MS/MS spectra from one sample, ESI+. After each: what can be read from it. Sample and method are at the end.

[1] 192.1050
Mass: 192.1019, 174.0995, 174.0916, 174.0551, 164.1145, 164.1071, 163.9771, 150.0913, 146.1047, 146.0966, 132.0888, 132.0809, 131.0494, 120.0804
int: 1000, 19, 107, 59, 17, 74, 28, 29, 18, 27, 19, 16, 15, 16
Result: No formula scored well. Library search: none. RT 13.7 min.

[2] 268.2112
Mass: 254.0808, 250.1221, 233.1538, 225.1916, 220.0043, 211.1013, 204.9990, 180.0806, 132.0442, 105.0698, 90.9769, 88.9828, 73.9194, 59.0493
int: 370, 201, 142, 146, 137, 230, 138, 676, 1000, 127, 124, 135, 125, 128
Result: Small ions: 59.0493 C3H7O+. No formula scored well. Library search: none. RT 13.9 min.

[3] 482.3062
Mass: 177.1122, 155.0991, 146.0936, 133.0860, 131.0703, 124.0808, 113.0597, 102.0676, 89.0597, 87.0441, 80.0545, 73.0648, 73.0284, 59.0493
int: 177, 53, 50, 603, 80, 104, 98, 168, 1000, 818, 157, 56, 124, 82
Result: Tentative formulas, best first: C23H49NO5PS+ (score 0.73, explains 82%). Top candidate: [M+H]+ of C23H48NO5PS. Under C23H49NO5PS+: main product ions: 113.0597 C6H9O2+, 87.0441 C4H7O2+, 73.0648 C4H9O+, 73.0284 C3H5O2+, 59.0493 C3H7O+. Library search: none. RT 14.1 min.

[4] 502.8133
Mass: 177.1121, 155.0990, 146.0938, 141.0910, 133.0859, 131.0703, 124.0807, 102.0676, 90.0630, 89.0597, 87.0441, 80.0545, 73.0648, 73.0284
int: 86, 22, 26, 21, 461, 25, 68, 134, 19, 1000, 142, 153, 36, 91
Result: Small ions: 133.0859 C6H13O3+, 89.0597 C4H9O2+, 87.0441 C4H7O2+, 73.0284 C3H5O2+. Commonly read as 133.0859 (polyethylene glycol unit), 89.0597 (polyethylene glycol unit), though other structures fit. No formula scored well. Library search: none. RT 14.3 min.

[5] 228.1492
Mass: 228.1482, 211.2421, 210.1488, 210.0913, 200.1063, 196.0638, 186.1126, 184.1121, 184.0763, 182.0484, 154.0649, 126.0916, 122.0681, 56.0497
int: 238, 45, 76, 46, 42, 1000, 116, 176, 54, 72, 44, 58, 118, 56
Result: Small ions: 56.0497 C3H6N+. No formula scored well. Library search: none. RT 14.3 min.

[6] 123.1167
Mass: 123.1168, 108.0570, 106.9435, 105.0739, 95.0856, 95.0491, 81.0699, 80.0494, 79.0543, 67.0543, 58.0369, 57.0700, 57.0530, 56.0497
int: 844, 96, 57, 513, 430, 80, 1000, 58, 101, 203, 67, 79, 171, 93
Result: The ion is C9H15+. This scan alone may not settle the call. RT 14.6 min.
Peak formulas, by exact mass: 57.0700 C4H9+ | 67.0543 C5H7+ | 79.0543 C6H7+ | 81.0699 C6H9+ | 95.0856 C7H11+ | 123.1168 C9H15+ precursor

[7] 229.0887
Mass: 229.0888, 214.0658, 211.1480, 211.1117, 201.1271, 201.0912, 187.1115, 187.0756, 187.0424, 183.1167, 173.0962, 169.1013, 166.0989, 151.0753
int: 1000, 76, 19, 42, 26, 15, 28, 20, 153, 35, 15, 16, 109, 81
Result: Tentative composition C11H17O3S+. RT 14.9 min.
Peak formulas, by exact mass: 151.0753 C9H11O2+ | 166.0989 C10H14O2+• | 187.0424 C8H11O3S+ | 214.0658 C10H14O3S+• | 229.0888 C11H17O3S+ precursor

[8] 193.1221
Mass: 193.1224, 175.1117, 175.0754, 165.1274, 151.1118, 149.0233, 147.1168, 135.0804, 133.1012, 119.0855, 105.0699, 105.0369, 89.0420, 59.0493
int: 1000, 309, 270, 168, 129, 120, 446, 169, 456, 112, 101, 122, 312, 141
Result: The ion is C12H17O2+. RT 15.1 min.
Candidates, with the chance of each: Jasmonic acid, CCC=CCC1C(=O)CCC1CC(=O)O as [M+H-H2O]+, p=30% | C=C(C)C1C=CC2(C)CC(=O)OC2C1 as [M+H]+, p=6% | C=C(C)C1C=CC2(C)OC(=O)CC2C1 as [M+H]+, p=5% | 9-methyl-5-methylidene-1-oxaspiro[5.5]undec-9-en-2-one, C=C1CCC(=O)OC12CC=C(C)CC2 as [M+H]+, p=3% | none of these, p=56%
Peak formulas, by exact mass: 59.0493 C3H7O+ | 105.0699 C8H9+ | 119.0855 C9H11+ | 133.1012 C10H13+ | 135.0804 C9H11O+ | 147.1168 C11H15+ | 151.1118 C10H15O+ | 165.1274 C11H17O+ | 175.1117 C12H15O+ | 193.1224 C12H17O2+ precursor

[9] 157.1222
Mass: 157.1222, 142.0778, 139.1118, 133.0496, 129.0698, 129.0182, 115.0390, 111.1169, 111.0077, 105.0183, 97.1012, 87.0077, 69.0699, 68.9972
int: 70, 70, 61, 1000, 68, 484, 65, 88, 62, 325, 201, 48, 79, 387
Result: Tentative composition C9H17O2+. Much of the strong signal is not assigned to this ion. RT 15.2 min.

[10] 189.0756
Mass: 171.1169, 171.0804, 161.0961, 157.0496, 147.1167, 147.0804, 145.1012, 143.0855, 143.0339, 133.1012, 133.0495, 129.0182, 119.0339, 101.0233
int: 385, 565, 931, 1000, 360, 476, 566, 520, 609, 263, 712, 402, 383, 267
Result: Tentative composition C8H13O5+. This spectrum alone may not be enough to confirm it. RT 15.2 min.

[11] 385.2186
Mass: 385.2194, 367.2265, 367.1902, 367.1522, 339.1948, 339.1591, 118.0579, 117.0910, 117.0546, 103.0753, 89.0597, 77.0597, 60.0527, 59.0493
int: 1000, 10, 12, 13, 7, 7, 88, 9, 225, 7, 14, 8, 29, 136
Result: Tentative composition C18H34NaO7+. Another ion of the same compound would help confirm this. RT 15.4 min.
Peak formulas, by exact mass: 59.0493 C3H7O+ | 89.0597 C4H9O2+ | 117.0546 C5H9O3+ | 385.2194 C18H34NaO7+ precursor

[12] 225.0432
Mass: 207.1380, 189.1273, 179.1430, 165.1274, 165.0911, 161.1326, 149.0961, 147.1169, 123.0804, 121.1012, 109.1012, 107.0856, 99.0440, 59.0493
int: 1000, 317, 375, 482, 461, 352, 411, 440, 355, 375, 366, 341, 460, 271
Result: Small ions: 99.0440 C5H7O2+, 59.0493 C3H7O+. No formula scored well. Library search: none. RT 15.4 min.

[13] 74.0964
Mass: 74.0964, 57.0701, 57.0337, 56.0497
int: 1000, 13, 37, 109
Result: Tentative composition C4H12N+. RT 15.6 min.

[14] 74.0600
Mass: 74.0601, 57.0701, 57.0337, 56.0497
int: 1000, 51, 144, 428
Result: Ion C3H8NO+, likely [M+H]+ of C3H7NO; structure open. RT 15.6 min.
Candidates for C3H7NO [M+H]+, with the chance of each: Aminoacetone, CC(=O)CN, p=32% | none of these, p=68%
Peak formulas, by exact mass: 56.0497 C3H6N+ | 57.0337 C3H5O+ | 74.0601 C3H8NO+ precursor

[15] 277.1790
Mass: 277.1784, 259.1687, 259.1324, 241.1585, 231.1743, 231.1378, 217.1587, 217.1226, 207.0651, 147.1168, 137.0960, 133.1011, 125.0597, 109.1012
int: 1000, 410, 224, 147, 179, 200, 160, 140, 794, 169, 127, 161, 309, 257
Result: The ion is C17H25O3+. RT 16.0 min.
Peak formulas, by exact mass: 109.1012 C8H13+ | 125.0597 C7H9O2+ | 133.1011 C10H13+ | 137.0960 C9H13O+ | 147.1168 C11H15+ | 217.1226 C14H17O2+ | 217.1587 C15H21O+ | 231.1378 C15H19O2+ | 231.1743 C16H23O+ | 241.1585 C17H21O+ | 259.1687 C17H23O2+ | 277.1784 C17H25O3+ precursor

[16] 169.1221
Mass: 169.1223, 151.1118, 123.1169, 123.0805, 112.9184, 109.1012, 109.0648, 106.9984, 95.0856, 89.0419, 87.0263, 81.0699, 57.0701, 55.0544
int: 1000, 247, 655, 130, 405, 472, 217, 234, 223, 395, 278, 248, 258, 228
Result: Ion C10H17O2+, likely [M+H]+ of C10H16O2; structure open. RT 16.2 min.
Candidates for C10H16O2 [M+H]+, with the chance of each: Geranic acid, CC(C)=CCCC(C)=CC(=O)O, p=8% | jasmolactone, CC=CCCC1CCCC(=O)O1, p=8% | UNII-X12NB2ST6R, CCC=CCCC1CCC(=O)O1, p=5% | 1,2-campholide, CC12CCC(CC(=O)O1)C2(C)C, p=5% | none of these, p=74%
Peak formulas, by exact mass: 55.0544 C4H7+ | 57.0701 C4H9+ | 81.0699 C6H9+ | 95.0856 C7H11+ | 109.0648 C7H9O+ | 109.1012 C8H13+ | 123.0805 C8H11O+ | 123.1169 C9H15+ | 151.1118 C10H15O+ | 169.1223 C10H17O2+ precursor

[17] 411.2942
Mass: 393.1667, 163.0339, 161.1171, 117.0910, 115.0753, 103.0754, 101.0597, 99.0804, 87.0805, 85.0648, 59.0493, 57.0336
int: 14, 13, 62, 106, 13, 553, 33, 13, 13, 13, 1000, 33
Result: Ion C20H43O8+, likely [M+H]+ of C20H42O8; structure open. RT 16.2 min.
Peak formulas, by exact mass: 59.0493 C3H7O+ | 103.0754 C5H11O2+ | 117.0910 C6H13O2+ | 161.1171 C8H17O3+

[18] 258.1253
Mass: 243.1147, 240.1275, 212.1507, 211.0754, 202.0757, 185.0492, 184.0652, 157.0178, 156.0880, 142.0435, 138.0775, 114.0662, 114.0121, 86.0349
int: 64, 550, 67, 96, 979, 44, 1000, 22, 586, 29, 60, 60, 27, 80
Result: Small ions: 114.0662 C4H8N3O+. No formula scored well. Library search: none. RT 16.4 min.

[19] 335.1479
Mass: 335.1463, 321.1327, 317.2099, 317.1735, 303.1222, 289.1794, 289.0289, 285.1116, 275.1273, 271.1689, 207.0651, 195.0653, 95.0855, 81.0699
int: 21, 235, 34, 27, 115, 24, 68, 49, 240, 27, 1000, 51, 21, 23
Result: [M+H]+ of C18H22O6; probably COC(=O)CCC(C)=CCc1c(O)c2c(c(C)c1OC)COC2=O or a near isomer. Class: Isocoumarans. RT 16.9 min.
Candidates for C18H22O6 [M+H]+, with the chance of each: COC(=O)CCC(C)=CCc1c(O)c2c(c(C)c1OC)COC2=O, p=10% | none of these, p=90%
Peak formulas, by exact mass: 195.0653 C10H11O4+ | 207.0651 C11H11O4+ | 275.1273 C16H19O4+ | 285.1116 C17H17O4+ | 303.1222 C17H19O5+ | 321.1327 C17H21O6+ | 335.1463 C18H23O6+ precursor

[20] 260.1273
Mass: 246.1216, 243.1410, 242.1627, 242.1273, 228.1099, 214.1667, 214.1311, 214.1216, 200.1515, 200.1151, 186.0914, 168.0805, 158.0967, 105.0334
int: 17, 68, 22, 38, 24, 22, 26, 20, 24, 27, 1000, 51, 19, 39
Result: Tentative formulas, best first: C15H18NO3+ (score 0.96, explains 49%). Top candidate: [M+H]+ of C15H17NO3. Under C15H18NO3+: peaks explained: 186.0914 C12H12NO+, 168.0805 C12H10N+. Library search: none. RT 17.0 min.

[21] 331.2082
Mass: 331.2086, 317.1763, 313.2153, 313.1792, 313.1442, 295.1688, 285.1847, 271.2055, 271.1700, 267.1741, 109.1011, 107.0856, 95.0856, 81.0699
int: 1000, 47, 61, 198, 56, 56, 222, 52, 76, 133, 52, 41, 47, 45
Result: Small ions: 109.1011 C8H13+, 107.0856 C8H11+, 95.0856 C7H11+, 81.0699 C6H9+. No formula scored well. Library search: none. RT 17.1 min.

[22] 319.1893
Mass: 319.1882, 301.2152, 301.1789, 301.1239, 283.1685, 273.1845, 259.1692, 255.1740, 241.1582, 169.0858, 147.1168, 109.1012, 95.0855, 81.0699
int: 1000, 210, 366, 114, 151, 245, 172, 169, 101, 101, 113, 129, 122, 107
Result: Losses from the precursor: H2O to 301.1789, CH2O2 to 273.1845, C2H4O2 to 259.1692, CH2O2 + H2O to 255.1740. Small ions: 147.1168 C11H15+, 109.1012 C8H13+, 95.0855 C7H11+, 81.0699 C6H9+. No formula scored well. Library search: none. RT 17.3 min.

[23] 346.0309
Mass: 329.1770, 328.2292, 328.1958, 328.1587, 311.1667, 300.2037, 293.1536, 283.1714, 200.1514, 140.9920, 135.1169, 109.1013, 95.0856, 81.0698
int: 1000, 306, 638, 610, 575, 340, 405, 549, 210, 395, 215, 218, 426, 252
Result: Small ions: 135.1169 C10H15+, 109.1013 C8H13+, 95.0856 C7H11+, 81.0698 C6H9+. No formula scored well. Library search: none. RT 17.4 min.

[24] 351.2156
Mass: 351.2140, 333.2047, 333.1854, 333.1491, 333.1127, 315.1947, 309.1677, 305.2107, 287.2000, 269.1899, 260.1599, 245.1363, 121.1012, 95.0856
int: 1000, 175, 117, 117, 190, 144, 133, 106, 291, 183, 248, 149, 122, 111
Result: Losses from the precursor: H2O to 333.2047, 2 H2O to 315.1947, C3H6 to 309.1677, CH2O2 + H2O to 287.2000. Small ions: 121.1012 C9H13+, 95.0856 C7H11+. No formula scored well. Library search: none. RT 17.6 min.

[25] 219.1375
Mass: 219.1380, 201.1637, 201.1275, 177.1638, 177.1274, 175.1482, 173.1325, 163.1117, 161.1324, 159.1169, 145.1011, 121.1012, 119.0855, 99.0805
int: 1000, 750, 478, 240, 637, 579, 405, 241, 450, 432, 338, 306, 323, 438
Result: The ion is C14H19O2+. RT 18.3 min.
Peak formulas, by exact mass: 99.0805 C6H11O+ | 119.0855 C9H11+ | 121.1012 C9H13+ | 145.1011 C11H13+ | 159.1169 C12H15+ | 161.1324 C12H17+ | 163.1117 C11H15O+ | 173.1325 C13H17+ | 175.1482 C13H19+ | 177.1274 C12H17O+ | 201.1275 C14H17O+ | 219.1380 C14H19O2+ precursor

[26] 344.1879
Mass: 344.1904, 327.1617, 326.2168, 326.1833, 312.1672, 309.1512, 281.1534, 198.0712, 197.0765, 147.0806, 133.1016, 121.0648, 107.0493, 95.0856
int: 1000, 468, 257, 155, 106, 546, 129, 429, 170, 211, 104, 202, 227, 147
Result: Losses from the precursor: NH3 to 327.1617, H2O + NH3 to 309.1512. Small ions: 133.1016 C10H13+, 121.0648 C8H9O+, 107.0493 C7H7O+, 95.0856 C7H11+. Tentative formulas, best first: C17H30NO4S+ (score 0.26, explains 76%). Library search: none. RT 18.5 min.

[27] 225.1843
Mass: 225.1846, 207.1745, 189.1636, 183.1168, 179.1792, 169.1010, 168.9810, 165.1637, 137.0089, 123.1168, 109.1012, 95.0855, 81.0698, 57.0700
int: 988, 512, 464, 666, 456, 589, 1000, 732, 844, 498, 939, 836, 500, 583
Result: The ion is C14H25O2+. RT 18.5 min.
Peak formulas, by exact mass: 57.0700 C4H9+ | 81.0698 C6H9+ | 95.0855 C7H11+ | 109.1012 C8H13+ | 123.1168 C9H15+ | 165.1637 C12H21+ | 179.1792 C13H23+ | 189.1636 C14H21+ | 207.1745 C14H23O+ | 225.1846 C14H25O2+ precursor

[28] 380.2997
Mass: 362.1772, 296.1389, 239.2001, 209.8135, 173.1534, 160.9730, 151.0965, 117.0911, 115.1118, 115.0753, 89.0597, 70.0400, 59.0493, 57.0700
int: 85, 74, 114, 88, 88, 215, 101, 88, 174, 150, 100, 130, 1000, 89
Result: Tentative composition C19H42NO6+. Another ion of the same compound would help confirm this. RT 18.6 min.
Peak formulas, by exact mass: 57.0700 C4H9+ | 59.0493 C3H7O+ | 89.0597 C4H9O2+ | 115.0753 C6H11O2+ | 115.1118 C7H15O+ | 117.0911 C6H13O2+ | 151.0965 C6H15O4+ | 173.1534 C10H21O2+

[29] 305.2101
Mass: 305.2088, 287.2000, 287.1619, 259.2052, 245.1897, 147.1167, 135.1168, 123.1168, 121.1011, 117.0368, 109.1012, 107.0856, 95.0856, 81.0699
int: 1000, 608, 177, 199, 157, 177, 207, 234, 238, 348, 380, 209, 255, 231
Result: Tentative composition C19H29O3+. RT 18.7 min.
Peak formulas, by exact mass: 81.0699 C6H9+ | 95.0856 C7H11+ | 107.0856 C8H11+ | 109.1012 C8H13+ | 121.1011 C9H13+ | 123.1168 C9H15+ | 135.1168 C10H15+ | 147.1167 C11H15+ | 245.1897 C17H25O+ | 259.2052 C18H27O+ | 287.2000 C19H27O2+ | 305.2088 C19H29O3+ precursor

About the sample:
MS platform: Q Exactive HF
Study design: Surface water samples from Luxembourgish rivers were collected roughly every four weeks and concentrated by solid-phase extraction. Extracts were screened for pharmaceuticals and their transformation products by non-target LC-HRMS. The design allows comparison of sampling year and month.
Setting: river, Luxembourg monitoring
Method: LC-HRMS Q Exactive HF, positive mode
Extract: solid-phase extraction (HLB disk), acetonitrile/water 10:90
Material: river surface water
Dataset: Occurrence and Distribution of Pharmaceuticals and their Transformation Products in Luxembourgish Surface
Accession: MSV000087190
